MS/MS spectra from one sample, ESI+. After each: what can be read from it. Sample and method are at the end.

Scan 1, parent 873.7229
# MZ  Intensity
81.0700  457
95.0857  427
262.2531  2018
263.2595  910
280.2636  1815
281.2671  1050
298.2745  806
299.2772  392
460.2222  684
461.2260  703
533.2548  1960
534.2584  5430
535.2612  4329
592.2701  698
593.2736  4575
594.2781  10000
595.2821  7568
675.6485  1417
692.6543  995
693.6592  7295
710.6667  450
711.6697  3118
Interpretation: Precursor loses C6H10O5 to 711.6697, C6H12O6 to 693.6592. The spectrum may be mixed. RT 7.4 min. CE 30.

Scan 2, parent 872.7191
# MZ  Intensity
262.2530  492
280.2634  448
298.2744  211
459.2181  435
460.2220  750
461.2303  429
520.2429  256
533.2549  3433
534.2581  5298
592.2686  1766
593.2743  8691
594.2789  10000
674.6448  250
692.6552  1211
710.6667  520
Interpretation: Ion formula probably C50H98NO10+. Another ion of the same compound would help confirm this. Some main peaks are unassigned, so the spectrum may be mixed. The spectrum may be mixed. RT 7.4 min. CE 30.

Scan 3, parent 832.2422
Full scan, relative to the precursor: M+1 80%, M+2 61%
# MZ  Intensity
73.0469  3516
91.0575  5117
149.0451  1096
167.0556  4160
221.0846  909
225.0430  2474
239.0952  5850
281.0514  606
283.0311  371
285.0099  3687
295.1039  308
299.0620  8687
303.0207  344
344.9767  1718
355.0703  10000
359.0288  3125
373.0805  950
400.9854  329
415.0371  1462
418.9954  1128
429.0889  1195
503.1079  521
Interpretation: Reads as siloxane background ion. Estimated probability 0.95. RT 7.4 min. CE 30.

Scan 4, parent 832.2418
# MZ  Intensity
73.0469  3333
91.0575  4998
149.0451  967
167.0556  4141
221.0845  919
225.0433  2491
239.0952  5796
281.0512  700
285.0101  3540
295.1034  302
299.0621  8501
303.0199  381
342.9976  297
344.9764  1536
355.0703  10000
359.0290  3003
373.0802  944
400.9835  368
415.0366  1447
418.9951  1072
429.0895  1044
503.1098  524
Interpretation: Reads as siloxane background ion. Estimated probability 0.95. RT 7.5 min. CE 30.

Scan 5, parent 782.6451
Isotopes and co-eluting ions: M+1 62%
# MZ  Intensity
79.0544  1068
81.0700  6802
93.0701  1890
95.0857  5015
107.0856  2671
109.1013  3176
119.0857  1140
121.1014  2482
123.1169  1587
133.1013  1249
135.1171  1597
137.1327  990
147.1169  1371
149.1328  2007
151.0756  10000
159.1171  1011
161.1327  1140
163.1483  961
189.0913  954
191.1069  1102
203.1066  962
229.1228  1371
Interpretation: Ion formula probably C53H84NO3+. Estimated probability 0.61. RT 7.5 min. CE 30.
Possible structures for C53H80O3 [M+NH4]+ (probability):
  CC(C)=CCCC(C)=CCCC(C)=CCCC(C)=CCCC(C)=CCCC(C)=CCCC(C)=CCCC(C)=CC(O)CC(C)=CCC1=CC(=O)C(C)=C(C)C1=O 14%
  something else 86%
Assigned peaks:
  229.1228 C15H17O2+
  203.1066 C13H15O2+
  191.1069 C12H15O2+
  189.0913 C12H13O2+
  163.1483 C12H19+
  161.1327 C12H17+
  159.1171 C12H15+
  151.0756 C9H11O2+
  149.1328 C11H17+
  147.1169 C11H15+
  137.1327 C10H17+
  135.1171 C10H15+
  133.1013 C10H13+
  123.1169 C9H15+
  121.1014 C9H13+
  119.0857 C9H11+
  109.1013 C8H13+
  107.0856 C8H11+
  95.0857 C7H11+
  93.0701 C7H9+
  81.0700 C6H9+
  79.0544 C6H7+

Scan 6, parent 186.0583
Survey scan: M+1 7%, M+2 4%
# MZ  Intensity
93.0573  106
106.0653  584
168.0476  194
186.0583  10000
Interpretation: Ion formula probably C8H12NO2S+. The call may need more than this one scan. Estimated probability 0.73. RT 7.5 min. CE 30.
Assigned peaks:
  186.0583 C8H12NO2S+ precursor
  168.0476 C8H10NOS+ (loss of H2O)
  106.0653 C7H8N+ (loss of CH4O2S)
  93.0573 C6H7N+•

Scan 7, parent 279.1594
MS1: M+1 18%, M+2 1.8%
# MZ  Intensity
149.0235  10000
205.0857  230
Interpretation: Tentatively Dibutyl phthalate, CCCCOC(=O)c1ccccc1C(=O)OCCCC or a related isomer (C16H22O4, [M+H]+). Class: Benzene and substituted derivatives. Estimated probability 0.61. RT 7.5 min. CE 30.
Possible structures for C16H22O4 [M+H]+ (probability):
  Dibutyl phthalate, CCCCOC(=O)c1ccccc1C(=O)OCCCC 48%
  Diisobutyl phthalate, CC(C)COC(=O)c1ccccc1C(=O)OCC(C)C 7%
  Octyl hydrogen phthalate, CCCCCCCCOC(=O)c1ccccc1C(=O)O 5%
  something else 40%
Assigned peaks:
  149.0235 C8H5O3+

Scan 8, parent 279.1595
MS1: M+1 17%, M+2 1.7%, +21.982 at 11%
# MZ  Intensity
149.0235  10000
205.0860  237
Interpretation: Tentatively Dibutyl phthalate, CCCCOC(=O)c1ccccc1C(=O)OCCCC or a related isomer (C16H22O4, [M+H]+). Class: Benzene and substituted derivatives. Estimated probability 0.64. RT 7.4 min. CE 30.
Possible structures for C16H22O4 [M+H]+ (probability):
  Dibutyl phthalate, CCCCOC(=O)c1ccccc1C(=O)OCCCC 48%
  Diisobutyl phthalate, CC(C)COC(=O)c1ccccc1C(=O)OCC(C)C 7%
  Octyl hydrogen phthalate, CCCCCCCCOC(=O)c1ccccc1C(=O)O 5%
  MEHP, CCCCC(CC)COC(=O)c1ccccc1C(=O)O 4%
  something else 36%
Assigned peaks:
  149.0235 C8H5O3+

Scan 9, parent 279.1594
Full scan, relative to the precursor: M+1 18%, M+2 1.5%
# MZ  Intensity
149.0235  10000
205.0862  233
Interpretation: Tentatively Dibutyl phthalate, CCCCOC(=O)c1ccccc1C(=O)OCCCC or a related isomer (C16H22O4, [M+H]+). Class: Benzene and substituted derivatives. Estimated probability 0.64. RT 7.4 min. CE 30.
Possible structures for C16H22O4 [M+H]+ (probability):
  Dibutyl phthalate, CCCCOC(=O)c1ccccc1C(=O)OCCCC 48%
  Diisobutyl phthalate, CC(C)COC(=O)c1ccccc1C(=O)OCC(C)C 8%
  Octyl hydrogen phthalate, CCCCCCCCOC(=O)c1ccccc1C(=O)O 5%
  MEHP, CCCCC(CC)COC(=O)c1ccccc1C(=O)O 4%
  something else 35%
Assigned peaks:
  149.0235 C8H5O3+

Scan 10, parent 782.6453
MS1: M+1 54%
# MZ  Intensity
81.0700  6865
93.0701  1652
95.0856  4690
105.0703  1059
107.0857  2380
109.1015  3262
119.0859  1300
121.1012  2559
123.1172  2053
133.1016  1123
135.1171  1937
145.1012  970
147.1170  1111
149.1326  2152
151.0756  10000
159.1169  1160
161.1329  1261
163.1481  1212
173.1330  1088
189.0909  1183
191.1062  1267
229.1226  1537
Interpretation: Ion formula probably C53H84NO3+. Estimated probability 0.61. RT 7.4 min. CE 30.
Possible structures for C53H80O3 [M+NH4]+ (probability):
  CC(C)=CCCC(C)=CCCC(C)=CCCC(C)=CCCC(C)=CCCC(C)=CCCC(C)=CCCC(C)=CC(O)CC(C)=CCC1=CC(=O)C(C)=C(C)C1=O 14%
  something else 86%
Assigned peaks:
  229.1226 C15H17O2+
  191.1062 C12H15O2+
  189.0909 C12H13O2+
  173.1330 C13H17+
  163.1481 C12H19+
  161.1329 C12H17+
  159.1169 C12H15+
  151.0756 C9H11O2+
  149.1326 C11H17+
  147.1170 C11H15+
  145.1012 C11H13+
  135.1171 C10H15+
  133.1016 C10H13+
  123.1172 C9H15+
  121.1012 C9H13+
  119.0859 C9H11+
  109.1015 C8H13+
  107.0857 C8H11+
  105.0703 C8H9+
  95.0856 C7H11+
  93.0701 C7H9+
  81.0700 C6H9+

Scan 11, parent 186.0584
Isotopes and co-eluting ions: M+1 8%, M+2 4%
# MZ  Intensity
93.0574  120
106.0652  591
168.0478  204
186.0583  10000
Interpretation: Ion formula probably C8H12NO2S+. The call may need more than this one scan. Estimated probability 0.82. RT 7.5 min. CE 30.
Assigned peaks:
  186.0583 C8H12NO2S+ precursor
  168.0478 C8H10NOS+ (loss of H2O)
  106.0652 C7H8N+ (loss of CH4O2S)
  93.0574 C6H7N+•

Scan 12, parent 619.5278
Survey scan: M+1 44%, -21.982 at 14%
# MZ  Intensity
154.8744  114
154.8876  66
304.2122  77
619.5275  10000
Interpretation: Composition C37H72NaO5+; not identified further. Another ion of the same compound would help confirm this. RT 7.5 min. CE 30.

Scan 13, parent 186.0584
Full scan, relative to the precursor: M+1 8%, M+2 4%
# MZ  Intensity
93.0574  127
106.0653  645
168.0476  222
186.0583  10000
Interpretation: Ion formula probably C8H12NO2S+. The call may need more than this one scan. Estimated probability 0.82. RT 7.4 min. CE 30.
Assigned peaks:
  186.0583 C8H12NO2S+ precursor
  168.0476 C8H10NOS+ (loss of H2O)
  106.0653 C7H8N+ (loss of CH4O2S)
  93.0574 C6H7N+•

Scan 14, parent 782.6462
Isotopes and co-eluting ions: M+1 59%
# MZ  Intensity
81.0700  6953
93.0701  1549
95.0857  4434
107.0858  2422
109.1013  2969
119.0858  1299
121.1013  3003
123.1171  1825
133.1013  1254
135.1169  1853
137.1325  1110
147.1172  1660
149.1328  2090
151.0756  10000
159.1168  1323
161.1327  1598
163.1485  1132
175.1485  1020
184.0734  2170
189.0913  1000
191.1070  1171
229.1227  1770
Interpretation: Ion formula probably C53H84NO3+. Estimated probability 0.61. RT 7.4 min. CE 30.
Possible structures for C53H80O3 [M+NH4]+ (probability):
  CC(C)=CCCC(C)=CCCC(C)=CCCC(C)=CCCC(C)=CCCC(C)=CCCC(C)=CCCC(C)=CC(O)CC(C)=CCC1=CC(=O)C(C)=C(C)C1=O 14%
  something else 86%
Assigned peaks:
  229.1227 C15H17O2+
  191.1070 C12H15O2+
  189.0913 C12H13O2+
  175.1485 C13H19+
  163.1485 C12H19+
  161.1327 C12H17+
  159.1168 C12H15+
  151.0756 C9H11O2+
  149.1328 C11H17+
  147.1172 C11H15+
  137.1325 C10H17+
  135.1169 C10H15+
  133.1013 C10H13+
  123.1171 C9H15+
  121.1013 C9H13+
  119.0858 C9H11+
  109.1013 C8H13+
  107.0858 C8H11+
  95.0857 C7H11+
  93.0701 C7H9+
  81.0700 C6H9+

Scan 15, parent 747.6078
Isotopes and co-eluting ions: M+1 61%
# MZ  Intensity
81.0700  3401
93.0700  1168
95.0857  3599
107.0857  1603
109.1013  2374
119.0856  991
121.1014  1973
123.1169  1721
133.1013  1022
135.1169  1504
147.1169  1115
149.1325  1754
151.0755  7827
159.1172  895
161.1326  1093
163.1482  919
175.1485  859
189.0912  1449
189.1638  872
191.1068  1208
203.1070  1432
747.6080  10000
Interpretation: Ranked ion formulas (unconfirmed): C53H79O2+ 0.82. The first would be C53H78O2 as [M+H]+. Under C53H79O2+: assigned ions: 203.1070 C13H15O2+, 191.1068 C12H15O2+, 189.1638 C14H21+, 189.0912 C12H13O2+, 175.1485 C13H19+, 163.1482 C12H19+, 161.1326 C12H17+, 159.1172 C12H15+, 151.0755 C9H11O2+, 149.1325 C11H17+, 147.1169 C11H15+, 135.1169 C10H15+, 133.1013 C10H13+, 123.1169 C9H15+, 121.1014 C9H13+, 119.0856 C9H11+, 109.1013 C8H13+, 107.0857 C8H11+, 95.0857 C7H11+, 93.0700 C7H9+, 81.0700 C6H9+. RT 7.4 min. CE 30.

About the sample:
Organism: Arabidopsis thaliana
Mass spectrometer: Thermo Q Exactive HF hybrid Orbitrap
Method: lipidomics, CSH C18, positive mode
Material: plant tissue
Project: Arabidopsis Nit1 knockout metabolomics
